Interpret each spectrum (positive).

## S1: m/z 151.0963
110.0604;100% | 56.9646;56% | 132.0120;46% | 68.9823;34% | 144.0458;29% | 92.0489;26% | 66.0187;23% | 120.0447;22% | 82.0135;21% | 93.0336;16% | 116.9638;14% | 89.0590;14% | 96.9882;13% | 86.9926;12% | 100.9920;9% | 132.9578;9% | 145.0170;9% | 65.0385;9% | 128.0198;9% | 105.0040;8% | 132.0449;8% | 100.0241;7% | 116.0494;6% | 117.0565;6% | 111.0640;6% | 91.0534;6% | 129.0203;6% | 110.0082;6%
Best ion formula, uncertain: C6H15O4+. Much of the strong signal is not assigned to this ion. Retention time: 659 s.

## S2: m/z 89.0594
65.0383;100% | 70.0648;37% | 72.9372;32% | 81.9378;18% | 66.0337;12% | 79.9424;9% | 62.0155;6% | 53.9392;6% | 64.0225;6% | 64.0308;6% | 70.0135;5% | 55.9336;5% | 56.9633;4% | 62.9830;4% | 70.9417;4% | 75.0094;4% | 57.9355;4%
No confident match or formula. Retention time: 659 s.

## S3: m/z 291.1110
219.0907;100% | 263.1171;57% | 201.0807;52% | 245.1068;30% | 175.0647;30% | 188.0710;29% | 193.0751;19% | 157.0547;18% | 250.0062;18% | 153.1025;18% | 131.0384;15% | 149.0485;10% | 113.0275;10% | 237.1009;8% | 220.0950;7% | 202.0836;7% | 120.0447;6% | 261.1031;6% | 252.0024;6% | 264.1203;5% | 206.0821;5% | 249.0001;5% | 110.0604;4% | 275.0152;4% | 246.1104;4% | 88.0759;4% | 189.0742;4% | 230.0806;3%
Likely calcium adduct ion: CaC11H23O6+. (p = 0.53). Retention time: 660 s.

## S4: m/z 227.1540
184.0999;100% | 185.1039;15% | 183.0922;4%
[M+H]+ of C15H18N2; best candidate, uncertain: N-Isopropyl-N-phenyl-p-phenylenediamine, CC(C)Nc1ccc(Nc2ccccc2)cc1. (p = 0.59). Retention time: 662 s.
Assigned peaks: m/z 184.0999 C12H12N2+•
Possible structures for C15H18N2 [M+H]+ (probability): N-Isopropyl-N-phenyl-p-phenylenediamine, CC(C)Nc1ccc(Nc2ccccc2)cc1, p=0.59; something else, p=0.41

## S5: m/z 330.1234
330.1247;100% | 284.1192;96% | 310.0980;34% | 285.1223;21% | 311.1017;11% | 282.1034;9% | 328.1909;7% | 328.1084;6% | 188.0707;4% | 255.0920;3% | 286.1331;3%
Ion C20H16N3O2+, likely [M+H]+ of C20H15N3O2; structure open. (p = 0.83). Retention time: 662 s.
Assigned peaks: m/z 282.1034 C19H12N3+; m/z 284.1192 C19H14N3+; m/z 330.1247 precursor
Possible structures for C20H15N3O2 [M+H]+ (probability): O=C(O)C1Cc2c([nH]c3ccccc23)C(c2c[nH]c3ccccc23)=N1 (in silico), p=0.16; O=C1NC(O)C2=C1N1c3ccccc3CC1c1[nH]c3ccccc3c12, p=0.06; something else, p=0.78

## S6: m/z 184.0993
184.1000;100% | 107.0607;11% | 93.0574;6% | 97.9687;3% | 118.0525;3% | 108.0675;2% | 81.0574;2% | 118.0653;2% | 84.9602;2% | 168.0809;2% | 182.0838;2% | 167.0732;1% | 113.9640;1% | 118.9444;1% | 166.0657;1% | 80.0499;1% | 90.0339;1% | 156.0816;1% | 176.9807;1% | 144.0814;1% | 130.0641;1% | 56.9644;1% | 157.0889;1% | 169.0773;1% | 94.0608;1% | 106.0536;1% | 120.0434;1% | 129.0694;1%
Mass differences fit NH3 to 167.0732. By mass alone: 156.0816 C11H10N+, 144.0814 C10H10N+, 118.0653 C8H8N+, 107.0607 C6H7N2+. Retention time: 667 s.

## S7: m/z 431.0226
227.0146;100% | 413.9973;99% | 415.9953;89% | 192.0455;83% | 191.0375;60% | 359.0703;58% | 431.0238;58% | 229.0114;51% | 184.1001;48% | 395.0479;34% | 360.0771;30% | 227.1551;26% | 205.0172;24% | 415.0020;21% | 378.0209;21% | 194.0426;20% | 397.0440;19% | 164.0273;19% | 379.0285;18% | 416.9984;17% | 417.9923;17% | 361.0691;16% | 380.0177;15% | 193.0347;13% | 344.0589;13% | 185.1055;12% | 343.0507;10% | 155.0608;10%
Mass differences fit NH3 to 413.9973, HCl to 395.0479. Retention time: 675 s.

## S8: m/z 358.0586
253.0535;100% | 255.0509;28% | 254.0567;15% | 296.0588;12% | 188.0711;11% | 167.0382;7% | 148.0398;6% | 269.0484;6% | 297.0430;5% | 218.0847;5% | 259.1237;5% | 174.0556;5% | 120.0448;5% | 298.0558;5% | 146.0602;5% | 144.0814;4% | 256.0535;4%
Candidate ion formulas, none certain: C14H16NO8S+ (score 0.54, explains 83%). Top candidate: [M+H]+ of C14H15NO8S. If C14H16NO8S+: assigned ions: 298.0558 C12H12NO8+, 297.0430 C13H13O6S+, 296.0588 C13H14NO5S+, 269.0484 C12H13O5S+, 255.0509 C11H11O7+, 253.0535 C12H13O4S+, 188.0711 C11H10NO2+, 174.0556 C10H8NO2+, 167.0382 C5H11O4S+, 148.0398 C8H6NO2+, 146.0602 C9H8NO+, 144.0814 C10H10N+, 120.0448 C7H6NO+. Retention time: 678 s.

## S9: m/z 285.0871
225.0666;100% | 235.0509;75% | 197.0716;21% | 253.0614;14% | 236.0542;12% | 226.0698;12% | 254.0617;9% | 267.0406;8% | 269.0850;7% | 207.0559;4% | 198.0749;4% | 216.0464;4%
Best ion formula, uncertain: C15H13N2O4+. (p = 0.60). Retention time: 680 s.
Assigned peaks: m/z 197.0716 C12H9N2O+; m/z 207.0559 C13H7N2O+; m/z 225.0666 C13H9N2O2+; m/z 253.0614 C14H9N2O3+
Possible structures for C15H12N2O4 [M+H]+ (probability): 5,10-Dihydrophencomycin, COC(=O)c1cccc2c1Nc1cccc(C(=O)O)c1N2, p=0.17; something else, p=0.83

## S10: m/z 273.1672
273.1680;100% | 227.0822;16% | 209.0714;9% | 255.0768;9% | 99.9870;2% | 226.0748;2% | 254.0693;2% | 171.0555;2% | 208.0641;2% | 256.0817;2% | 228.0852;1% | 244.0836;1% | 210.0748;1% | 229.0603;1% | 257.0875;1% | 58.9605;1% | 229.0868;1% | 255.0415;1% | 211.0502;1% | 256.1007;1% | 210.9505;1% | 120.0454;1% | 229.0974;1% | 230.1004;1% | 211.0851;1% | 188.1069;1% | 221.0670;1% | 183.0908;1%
Best ion formula, uncertain: C12H26NaO5+. This ion alone may not settle the call. Retention time: 682 s.

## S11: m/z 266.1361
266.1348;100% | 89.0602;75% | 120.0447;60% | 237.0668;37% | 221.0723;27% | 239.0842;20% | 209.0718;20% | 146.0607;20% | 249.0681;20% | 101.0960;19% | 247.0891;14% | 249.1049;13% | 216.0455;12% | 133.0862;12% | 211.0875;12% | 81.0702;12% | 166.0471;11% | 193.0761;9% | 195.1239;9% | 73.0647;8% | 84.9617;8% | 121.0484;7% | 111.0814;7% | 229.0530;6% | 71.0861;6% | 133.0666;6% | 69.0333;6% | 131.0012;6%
Ion C12H21NNaO4+, likely [M+Na]+ of C12H21NO4; structure open. This ion alone may not settle the call. (p = 0.74). Retention time: 682 s.
Assigned peaks: m/z 69.0333 C4H5O+; m/z 71.0861 C5H11+; m/z 73.0647 C4H9O+; m/z 81.0702 C6H9+; m/z 89.0602 C4H9O2+; m/z 101.0960 C6H13O+; m/z 111.0814 C7H11O+; m/z 120.0447 C7H6NO+; m/z 133.0862 C6H13O3+; m/z 146.0607 C9H8NO+; m/z 166.0471 C6H9NNaO3+; m/z 266.1348 precursor

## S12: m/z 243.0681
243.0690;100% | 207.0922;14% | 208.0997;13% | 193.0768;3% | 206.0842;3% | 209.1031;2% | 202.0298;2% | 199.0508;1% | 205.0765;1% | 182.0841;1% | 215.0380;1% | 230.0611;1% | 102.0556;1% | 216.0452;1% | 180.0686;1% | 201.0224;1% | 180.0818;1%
Ion C14H12ClN2+, likely [M+H]+ of C14H11ClN2; structure open. (p = 0.87). Retention time: 695 s.
Assigned peaks: m/z 193.0768 C13H9N2+; m/z 202.0298 C11H7ClN2+•; m/z 207.0922 C14H11N2+; m/z 208.0997 C14H12N2+•; m/z 215.0380 C12H8ClN2+; m/z 243.0690 precursor

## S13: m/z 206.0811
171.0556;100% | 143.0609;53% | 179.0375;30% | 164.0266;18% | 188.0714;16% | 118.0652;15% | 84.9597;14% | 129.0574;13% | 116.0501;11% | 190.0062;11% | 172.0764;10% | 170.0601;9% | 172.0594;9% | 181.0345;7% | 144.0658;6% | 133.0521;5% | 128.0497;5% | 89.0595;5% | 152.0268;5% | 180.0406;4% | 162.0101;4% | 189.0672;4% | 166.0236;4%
Best ion formula, uncertain: C11H12NO3+. Much of the strong signal is not assigned to this ion. Retention time: 698 s.

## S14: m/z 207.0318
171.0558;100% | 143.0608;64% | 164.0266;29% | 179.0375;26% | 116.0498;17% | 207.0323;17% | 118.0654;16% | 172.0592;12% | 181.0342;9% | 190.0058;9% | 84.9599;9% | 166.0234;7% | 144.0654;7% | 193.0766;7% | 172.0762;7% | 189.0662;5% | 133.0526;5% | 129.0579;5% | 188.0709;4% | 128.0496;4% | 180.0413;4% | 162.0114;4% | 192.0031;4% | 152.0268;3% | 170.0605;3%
Ion C10H8ClN2O+, likely [M+H]+ of C10H7ClN2O; structure open. (p = 0.84). Retention time: 701 s.
Assigned peaks: m/z 116.0498 C8H6N+; m/z 118.0654 C8H8N+; m/z 128.0496 C9H6N+; m/z 143.0608 C9H7N2+; m/z 164.0266 C9H7ClN+; m/z 171.0558 C10H7N2O+; m/z 179.0375 C9H8ClN2+; m/z 190.0058 C10H5ClNO+; m/z 207.0323 precursor

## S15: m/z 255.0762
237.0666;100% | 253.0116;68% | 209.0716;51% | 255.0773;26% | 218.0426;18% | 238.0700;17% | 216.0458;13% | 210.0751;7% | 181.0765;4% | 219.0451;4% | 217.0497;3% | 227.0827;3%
Best ion formula, uncertain: C14H11N2O3+. This spectrum alone may not be enough to confirm it. (p = 0.62). Retention time: 704 s.
Assigned peaks: m/z 181.0765 C12H9N2+; m/z 209.0716 C13H9N2O+; m/z 237.0666 C14H9N2O2+; m/z 255.0773 precursor
Possible structures for C14H10N2O3 [M+H]+ (probability): 9H-Pyrido(3,4-b)indole-3-carboxylic acid, 1-acetyl-, CC(=O)c1nc(C(=O)O)cc2c1[nH]c1ccccc12, p=0.08; O=C(O)c1cc2c([nH]c3ccccc32)c(C=CO)n1 (in silico), p=0.03; something else, p=0.89

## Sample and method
Source: Pseudomonas aurantiaca
Mass spectrometer: maXis
Preparation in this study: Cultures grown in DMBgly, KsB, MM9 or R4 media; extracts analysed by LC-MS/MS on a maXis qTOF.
Sample metadata: strain: PB-St2
Title: Dataset Creation from GNPS Molcular Networking - Pseudomonas, streptomycetes, and Nocardia spp.
Keywords: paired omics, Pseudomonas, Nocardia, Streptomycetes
